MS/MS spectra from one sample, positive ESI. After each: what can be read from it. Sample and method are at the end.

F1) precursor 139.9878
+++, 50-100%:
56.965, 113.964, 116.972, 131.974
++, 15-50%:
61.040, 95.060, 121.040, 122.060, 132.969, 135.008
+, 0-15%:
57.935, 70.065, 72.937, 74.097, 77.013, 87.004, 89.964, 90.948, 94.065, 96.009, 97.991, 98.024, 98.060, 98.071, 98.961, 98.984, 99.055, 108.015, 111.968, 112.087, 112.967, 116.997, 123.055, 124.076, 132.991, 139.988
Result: Likely inorganic or metal-containing ion. A better scan would help confirm this. Confidence 0.78. RT 380 s.

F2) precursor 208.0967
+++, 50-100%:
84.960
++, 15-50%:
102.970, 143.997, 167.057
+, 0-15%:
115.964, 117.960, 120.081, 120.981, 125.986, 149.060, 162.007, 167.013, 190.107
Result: Likely calcium adduct ion: CaC5H18N3O3+. Confidence 0.67. RT 381 s.

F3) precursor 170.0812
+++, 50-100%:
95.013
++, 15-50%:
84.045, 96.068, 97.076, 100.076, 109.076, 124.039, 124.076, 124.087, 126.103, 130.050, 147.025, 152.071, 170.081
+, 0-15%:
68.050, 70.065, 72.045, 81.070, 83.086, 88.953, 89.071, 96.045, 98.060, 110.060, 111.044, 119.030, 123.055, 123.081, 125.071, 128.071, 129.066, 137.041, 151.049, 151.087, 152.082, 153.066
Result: Mass differences fit H2O to 152.071, C2H2O to 128.071, CH2O2 to 124.076, C2H6O to 124.039. C8H12NO3+; most likely C8H11NO3 as [M+H]+. No structure assigned. Class: Furans. Confidence 0.85. RT 382 s.
Ranked candidates for C8H11NO3 [M+H]+: N-(3-hydroxypropyl)furan-2-carboxamide, O=C(NCCCO)c1ccco1 (in silico), p=12% | none of these, p=88%

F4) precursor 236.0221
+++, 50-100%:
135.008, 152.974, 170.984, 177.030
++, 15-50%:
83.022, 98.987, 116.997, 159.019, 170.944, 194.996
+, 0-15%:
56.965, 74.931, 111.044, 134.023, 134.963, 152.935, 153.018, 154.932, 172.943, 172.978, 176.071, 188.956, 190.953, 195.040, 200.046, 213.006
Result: Likely calcium adduct ion: CaC7H8N4O3+. Confidence 0.57. RT 382 s.

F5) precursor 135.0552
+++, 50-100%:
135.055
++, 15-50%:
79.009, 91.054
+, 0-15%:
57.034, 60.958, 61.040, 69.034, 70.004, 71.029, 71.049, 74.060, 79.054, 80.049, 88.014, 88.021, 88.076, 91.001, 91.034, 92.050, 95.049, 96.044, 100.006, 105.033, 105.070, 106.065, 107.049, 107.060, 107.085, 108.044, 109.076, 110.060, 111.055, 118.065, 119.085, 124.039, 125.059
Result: Ion formula probably C7H7N2O+. RT 383 s.

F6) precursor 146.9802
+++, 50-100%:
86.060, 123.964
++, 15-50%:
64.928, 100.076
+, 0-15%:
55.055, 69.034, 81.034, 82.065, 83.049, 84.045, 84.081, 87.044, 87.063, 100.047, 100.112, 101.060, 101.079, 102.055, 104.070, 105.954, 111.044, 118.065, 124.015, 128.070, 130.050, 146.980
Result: Formula: undetermined. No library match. RT 383 s.

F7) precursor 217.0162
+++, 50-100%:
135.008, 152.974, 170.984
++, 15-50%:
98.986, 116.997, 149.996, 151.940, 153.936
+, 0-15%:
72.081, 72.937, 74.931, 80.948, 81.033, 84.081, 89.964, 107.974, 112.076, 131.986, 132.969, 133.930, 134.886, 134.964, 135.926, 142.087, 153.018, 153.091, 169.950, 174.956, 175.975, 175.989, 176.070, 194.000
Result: Likely inorganic or metal-containing ion. Confidence 0.80. RT 384 s.

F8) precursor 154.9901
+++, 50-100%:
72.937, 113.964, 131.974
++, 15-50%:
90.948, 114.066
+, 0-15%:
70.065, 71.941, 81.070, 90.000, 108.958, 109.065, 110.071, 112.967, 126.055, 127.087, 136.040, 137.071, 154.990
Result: Likely inorganic or metal-containing ion. Confidence 0.80. RT 384 s.

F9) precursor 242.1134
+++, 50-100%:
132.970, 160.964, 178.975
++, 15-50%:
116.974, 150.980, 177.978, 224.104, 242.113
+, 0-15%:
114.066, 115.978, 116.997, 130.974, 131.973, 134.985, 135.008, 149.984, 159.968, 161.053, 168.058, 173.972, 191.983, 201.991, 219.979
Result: Likely inorganic or metal-containing ion. Confidence 0.80. RT 386 s.

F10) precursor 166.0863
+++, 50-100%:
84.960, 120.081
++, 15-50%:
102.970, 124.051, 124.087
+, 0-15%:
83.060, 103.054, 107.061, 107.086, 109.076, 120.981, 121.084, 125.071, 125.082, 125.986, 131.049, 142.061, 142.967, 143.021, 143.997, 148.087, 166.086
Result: Mass differences fit CH2O2 to 120.081. Likely Phenylalanine, NC(Cc1ccccc1)C(=O)O (C9H11NO2, [M+H]+). Some main peaks are unassigned, so the spectrum may be mixed. RT 390 s.

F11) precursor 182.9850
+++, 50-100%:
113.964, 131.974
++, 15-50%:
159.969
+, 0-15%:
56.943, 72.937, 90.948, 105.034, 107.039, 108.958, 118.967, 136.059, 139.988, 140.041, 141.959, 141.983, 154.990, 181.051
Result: Likely inorganic or metal-containing ion. Confidence 0.80. RT 390 s.

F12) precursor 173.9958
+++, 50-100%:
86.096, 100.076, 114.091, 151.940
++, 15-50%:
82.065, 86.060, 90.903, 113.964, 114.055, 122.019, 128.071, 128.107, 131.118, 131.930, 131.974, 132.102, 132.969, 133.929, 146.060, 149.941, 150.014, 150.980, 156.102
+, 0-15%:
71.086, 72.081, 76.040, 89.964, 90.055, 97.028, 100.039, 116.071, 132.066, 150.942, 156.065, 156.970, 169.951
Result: By mass alone: 97.028 C5H5O2+. Formula: undetermined. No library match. RT 391 s.

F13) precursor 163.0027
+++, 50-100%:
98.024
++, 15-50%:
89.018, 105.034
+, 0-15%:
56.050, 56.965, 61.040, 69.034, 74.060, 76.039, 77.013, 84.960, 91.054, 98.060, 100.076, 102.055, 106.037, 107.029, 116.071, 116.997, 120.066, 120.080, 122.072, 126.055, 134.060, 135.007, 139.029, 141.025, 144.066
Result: By mass alone: 98.024 C4H4NO2+. Formula: undetermined. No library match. RT 393 s.

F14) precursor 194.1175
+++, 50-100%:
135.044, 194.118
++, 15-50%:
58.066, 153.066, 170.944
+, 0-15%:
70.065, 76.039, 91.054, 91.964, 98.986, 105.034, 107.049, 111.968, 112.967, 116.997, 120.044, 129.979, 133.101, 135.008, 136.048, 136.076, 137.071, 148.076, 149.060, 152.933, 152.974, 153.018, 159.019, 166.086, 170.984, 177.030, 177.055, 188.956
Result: Mass differences fit C2H4 to 166.086, C3H9N to 135.044. Ion formula C11H16NO2+; adduct and structure open. RT 394 s.

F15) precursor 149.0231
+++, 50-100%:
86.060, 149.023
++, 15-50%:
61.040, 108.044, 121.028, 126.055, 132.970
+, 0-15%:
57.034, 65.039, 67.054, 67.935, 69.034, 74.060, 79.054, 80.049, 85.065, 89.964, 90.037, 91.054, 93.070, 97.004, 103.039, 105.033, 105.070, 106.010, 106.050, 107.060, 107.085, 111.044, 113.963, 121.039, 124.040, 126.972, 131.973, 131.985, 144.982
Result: Mass differences fit CO to 121.028, CO2 to 105.033. Ion formula C8H5O3+; adduct and structure open. A better scan would help confirm this. RT 395 s.

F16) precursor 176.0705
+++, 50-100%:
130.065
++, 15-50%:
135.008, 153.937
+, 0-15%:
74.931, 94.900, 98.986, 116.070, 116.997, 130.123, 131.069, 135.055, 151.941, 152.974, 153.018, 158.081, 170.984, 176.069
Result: Mass differences fit CH2O2 to 130.065, C3H9N to 116.997. Likely Indole-3-acetic acid, O=C(O)Cc1c[nH]c2ccccc12 (C10H9NO2, [M+H]+). Class: Indoles and derivatives. Confidence 0.78. RT 395 s.
Ranked candidates for C10H9NO2 [M+H]+: Indole-3-acetic acid, O=C(O)Cc1c[nH]c2ccccc12, p=78% | none of these, p=22%

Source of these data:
Organism or sample type: Homo sapiens
Mass spectrometer: Q Exactive
Material: urine
Clinical group: no diabetes, overweight
Method: C18 RP-UHPLC, positive mode, Q Exactive
Project: IIN - Seed Urine Data
